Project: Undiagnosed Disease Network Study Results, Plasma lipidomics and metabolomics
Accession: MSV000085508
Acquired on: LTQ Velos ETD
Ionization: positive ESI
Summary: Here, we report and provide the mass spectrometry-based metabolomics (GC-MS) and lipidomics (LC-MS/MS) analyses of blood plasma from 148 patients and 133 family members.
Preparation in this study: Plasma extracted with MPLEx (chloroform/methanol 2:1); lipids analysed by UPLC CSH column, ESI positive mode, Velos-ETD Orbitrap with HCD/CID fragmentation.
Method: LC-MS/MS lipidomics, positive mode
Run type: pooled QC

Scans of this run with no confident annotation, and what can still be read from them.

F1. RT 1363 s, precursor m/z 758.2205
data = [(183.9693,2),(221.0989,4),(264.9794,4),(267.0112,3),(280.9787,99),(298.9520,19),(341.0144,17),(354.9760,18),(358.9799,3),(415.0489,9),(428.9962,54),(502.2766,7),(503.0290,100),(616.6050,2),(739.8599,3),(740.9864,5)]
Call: Reads as siloxane background ion. This scan alone may not settle the call.

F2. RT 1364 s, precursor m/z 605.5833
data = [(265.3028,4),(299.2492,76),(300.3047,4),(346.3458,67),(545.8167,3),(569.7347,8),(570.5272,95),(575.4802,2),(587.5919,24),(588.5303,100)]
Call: Reads as inorganic or metal-containing ion. This scan alone may not settle the call.

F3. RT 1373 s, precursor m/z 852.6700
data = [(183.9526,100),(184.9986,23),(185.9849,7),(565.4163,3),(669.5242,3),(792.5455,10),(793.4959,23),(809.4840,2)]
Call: Tentative composition C50H93NO7P+. The selected precursor is its M+2 isotope peak.

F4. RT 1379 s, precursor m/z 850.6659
data = [(184.0161,100,"C7H7NO3P+"),(564.4314,3),(667.5679,2),(790.4805,3),(791.5368,7)]
Call: C50H93NO7P+; most likely C50H92NO7P as [M+H]+. No structure assigned. This scan alone may not settle the call.

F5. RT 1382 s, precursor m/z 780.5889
data = [(361.2325,23),(420.2863,100,"C21H43NO5P+"),(639.5269,3),(762.5024,11)]
Call: Tentatively the lipid PE 40:3 (C45H84NO8P, [M+H-H2O]+). This scan alone may not settle the call.

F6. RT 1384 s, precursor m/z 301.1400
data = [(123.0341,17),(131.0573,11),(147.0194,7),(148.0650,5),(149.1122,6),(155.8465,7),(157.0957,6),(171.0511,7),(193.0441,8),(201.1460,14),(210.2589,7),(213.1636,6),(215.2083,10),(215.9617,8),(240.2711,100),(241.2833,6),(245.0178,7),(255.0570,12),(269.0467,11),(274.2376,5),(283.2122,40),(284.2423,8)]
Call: Composition C16H22NaO4+; not identified further. Another ion of the same compound would help confirm this.

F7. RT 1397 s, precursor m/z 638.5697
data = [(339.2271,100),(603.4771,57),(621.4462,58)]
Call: Tentative composition C39H76NO5+. This scan alone may not settle the call. Much of the strong signal is not assigned to this ion.

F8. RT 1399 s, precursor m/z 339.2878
data = [(93.0695,5,"C7H9+"),(95.0852,18,"C7H11+"),(97.0645,3,"C6H9O+"),(97.1009,16,"C7H13+"),(107.0854,6,"C8H11+"),(109.1009,13,"C8H13+"),(111.0802,3,"C7H11O+"),(111.1167,6,"C8H15+"),(121.1011,15,"C9H13+"),(123.1167,4,"C9H15+"),(125.0962,2,"C8H13O+"),(135.1168,16,"C10H15+"),(139.1117,4,"C9H15O+"),(149.1324,8,"C11H17+"),(151.1479,2,"C11H19+"),(153.1274,3,"C10H17O+"),(163.1479,4,"C12H19+"),(165.1634,2,"C12H21+"),(177.1636,2,"C13H21+"),(247.2419,5,"C18H31+"),(265.2524,7,"C18H33O+"),(339.2891,100,"precursor")]
Call: C21H39O3+; most likely C21H40O4 as [M+H-H2O]+. No structure assigned.

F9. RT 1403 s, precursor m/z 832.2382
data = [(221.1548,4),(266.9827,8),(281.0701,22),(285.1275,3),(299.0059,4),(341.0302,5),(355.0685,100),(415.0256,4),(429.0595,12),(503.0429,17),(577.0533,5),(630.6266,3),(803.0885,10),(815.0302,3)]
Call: Reads as siloxane background ion. This scan alone may not settle the call.

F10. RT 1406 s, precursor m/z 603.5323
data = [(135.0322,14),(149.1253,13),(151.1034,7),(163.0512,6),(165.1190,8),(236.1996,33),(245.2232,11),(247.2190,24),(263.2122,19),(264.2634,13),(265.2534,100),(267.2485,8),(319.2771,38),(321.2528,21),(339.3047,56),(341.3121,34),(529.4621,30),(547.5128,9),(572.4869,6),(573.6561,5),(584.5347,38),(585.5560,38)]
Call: Tentative composition C39H71O4+. Much of the strong signal is not assigned to this ion.

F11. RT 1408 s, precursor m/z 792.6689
data = [(252.2684,11,"C17H34N+"),(264.2684,100,"C18H34N+"),(282.2791,12,"C18H36NO+"),(612.6076,2),(614.6229,5,"C42H80NO+"),(630.6180,2)]
Call: Probably HexCer 42:2;O2, C48H91NO8, as [M+H-H2O]+.

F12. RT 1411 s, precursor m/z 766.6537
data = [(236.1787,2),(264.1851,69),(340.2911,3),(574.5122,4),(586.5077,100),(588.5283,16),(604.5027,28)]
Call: Composition C46H88NO7+; not identified further. This scan alone may not settle the call.

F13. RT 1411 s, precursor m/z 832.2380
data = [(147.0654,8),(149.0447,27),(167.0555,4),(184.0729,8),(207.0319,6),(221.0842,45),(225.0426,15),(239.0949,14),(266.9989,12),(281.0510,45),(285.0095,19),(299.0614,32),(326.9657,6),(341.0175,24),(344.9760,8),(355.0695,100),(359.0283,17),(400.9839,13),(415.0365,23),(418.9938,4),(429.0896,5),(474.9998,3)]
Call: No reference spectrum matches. No confident formula. Fragments with one fitting formula: 149.0447 C5H9O5+, 147.0654 C6H11O4+.

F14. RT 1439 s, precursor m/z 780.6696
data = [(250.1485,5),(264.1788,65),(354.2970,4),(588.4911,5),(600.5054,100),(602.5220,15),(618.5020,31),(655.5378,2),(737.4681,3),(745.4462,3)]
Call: Composition C47H90NO7+; not identified further. This scan alone may not settle the call. Much of the strong signal is not assigned to this ion.

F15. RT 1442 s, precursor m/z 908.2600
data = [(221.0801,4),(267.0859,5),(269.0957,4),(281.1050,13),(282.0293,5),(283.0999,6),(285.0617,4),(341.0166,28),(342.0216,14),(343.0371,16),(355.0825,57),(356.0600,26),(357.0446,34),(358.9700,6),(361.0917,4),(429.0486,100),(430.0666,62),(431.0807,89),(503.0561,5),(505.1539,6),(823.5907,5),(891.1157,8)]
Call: Reads as siloxane background ion. This scan alone may not settle the call.
